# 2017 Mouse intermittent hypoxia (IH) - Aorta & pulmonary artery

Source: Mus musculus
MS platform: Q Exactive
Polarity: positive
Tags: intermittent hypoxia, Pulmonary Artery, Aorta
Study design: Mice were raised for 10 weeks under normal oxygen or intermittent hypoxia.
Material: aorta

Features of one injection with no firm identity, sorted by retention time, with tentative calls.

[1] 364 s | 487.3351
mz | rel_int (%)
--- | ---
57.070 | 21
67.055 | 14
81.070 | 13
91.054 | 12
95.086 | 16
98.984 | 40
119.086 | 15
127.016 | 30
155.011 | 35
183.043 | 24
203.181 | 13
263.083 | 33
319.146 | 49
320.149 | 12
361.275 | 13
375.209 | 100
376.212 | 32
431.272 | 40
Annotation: Precursor loses C4H8 to 431.272. By mass alone: 119.086 C9H11+, 95.086 C7H11+, 91.054 C7H7+, 81.070 C6H9+, 67.055 C5H7+, 57.070 C4H9+.

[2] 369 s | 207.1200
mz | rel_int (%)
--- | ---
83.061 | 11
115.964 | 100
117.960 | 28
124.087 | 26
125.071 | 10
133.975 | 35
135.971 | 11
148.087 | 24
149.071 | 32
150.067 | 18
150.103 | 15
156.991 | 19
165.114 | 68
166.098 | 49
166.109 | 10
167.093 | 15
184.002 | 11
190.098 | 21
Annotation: By mass alone: 83.061 C4H7N2+.

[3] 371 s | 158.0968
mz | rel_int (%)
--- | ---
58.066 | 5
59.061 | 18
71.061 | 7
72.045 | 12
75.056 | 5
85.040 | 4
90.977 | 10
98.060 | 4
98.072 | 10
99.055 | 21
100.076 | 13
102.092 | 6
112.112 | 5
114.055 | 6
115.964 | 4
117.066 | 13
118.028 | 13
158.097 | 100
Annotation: Unassigned.

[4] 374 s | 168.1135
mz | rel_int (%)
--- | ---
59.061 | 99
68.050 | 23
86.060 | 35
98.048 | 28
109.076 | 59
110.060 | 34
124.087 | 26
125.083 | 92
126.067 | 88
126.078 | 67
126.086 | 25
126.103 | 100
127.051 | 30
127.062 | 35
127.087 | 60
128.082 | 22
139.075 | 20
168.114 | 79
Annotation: Ion formula probably C8H14N3O+.
Peak formulas, by exact mass: m/z 168.114 C8H14N3O+ precursor | m/z 139.075 C6H9N3O+• | m/z 128.082 C5H10N3O+ (C3H4 lost) | m/z 127.087 C6H11N2O+ (C2H3N lost) | m/z 126.103 C6H12N3+ (C2H2O lost) | m/z 126.067 C5H8N3O+ (C3H6 lost) | m/z 124.087 C6H10N3+ (C2H4O lost) | m/z 110.060 C6H8NO+ (C2H6N2 lost) | m/z 109.076 C6H9N2+ (C2H5NO lost) | m/z 86.060 C4H8NO+ (C4H6N2 lost) | m/z 68.050 C4H6N+ | m/z 59.061 C2H7N2+

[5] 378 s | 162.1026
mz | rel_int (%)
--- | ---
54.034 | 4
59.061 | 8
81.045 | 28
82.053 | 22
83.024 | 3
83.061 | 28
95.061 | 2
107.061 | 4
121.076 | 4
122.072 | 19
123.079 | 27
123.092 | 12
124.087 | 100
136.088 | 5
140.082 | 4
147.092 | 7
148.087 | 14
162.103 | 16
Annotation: Ion formula probably C9H12N3+.
Peak formulas, by exact mass: m/z 162.103 C9H12N3+ precursor | m/z 148.087 C8H10N3+ (CH2 lost) | m/z 136.088 C7H10N3+ (C2H2 lost) | m/z 124.087 C6H10N3+ (C3H2 lost) | m/z 123.092 C7H11N2+ (C2HN lost) | m/z 123.079 C6H9N3+• | m/z 122.072 C6H8N3+ (C3H4 lost) | m/z 83.061 C4H7N2+ (C5H5N lost) | m/z 81.045 C4H5N2+ (C5H7N lost) | m/z 59.061 C2H7N2+

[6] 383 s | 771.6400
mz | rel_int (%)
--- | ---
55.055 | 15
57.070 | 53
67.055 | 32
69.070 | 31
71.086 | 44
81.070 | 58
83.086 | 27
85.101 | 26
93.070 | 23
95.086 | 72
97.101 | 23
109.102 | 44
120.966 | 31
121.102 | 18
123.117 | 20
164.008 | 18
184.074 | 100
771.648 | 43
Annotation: By mass alone: 123.117 C9H15+, 121.102 C9H13+, 109.102 C8H13+, 97.101 C7H13+, 95.086 C7H11+, 93.070 C7H9+, 85.101 C6H13+, 83.086 C6H11+, 81.070 C6H9+, 71.086 C5H11+, 69.070 C5H9+, 67.055 C5H7+, 57.070 C4H9+, 55.055 C4H7+.

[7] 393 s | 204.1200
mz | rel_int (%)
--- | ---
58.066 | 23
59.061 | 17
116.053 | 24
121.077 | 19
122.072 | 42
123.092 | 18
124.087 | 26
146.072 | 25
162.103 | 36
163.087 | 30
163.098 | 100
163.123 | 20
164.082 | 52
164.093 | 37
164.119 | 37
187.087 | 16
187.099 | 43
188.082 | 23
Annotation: Unknown.

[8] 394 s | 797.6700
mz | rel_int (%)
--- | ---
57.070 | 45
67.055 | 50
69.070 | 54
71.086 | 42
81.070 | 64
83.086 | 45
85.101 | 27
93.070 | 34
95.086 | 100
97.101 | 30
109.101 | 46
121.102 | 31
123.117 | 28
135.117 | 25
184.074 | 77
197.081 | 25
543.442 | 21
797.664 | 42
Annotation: By mass alone: 135.117 C10H15+, 123.117 C9H15+, 121.102 C9H13+, 109.101 C8H13+, 97.101 C7H13+, 95.086 C7H11+, 93.070 C7H9+, 85.101 C6H13+, 83.086 C6H11+, 81.070 C6H9+, 71.086 C5H11+, 69.070 C5H9+, 67.055 C5H7+, 57.070 C4H9+.
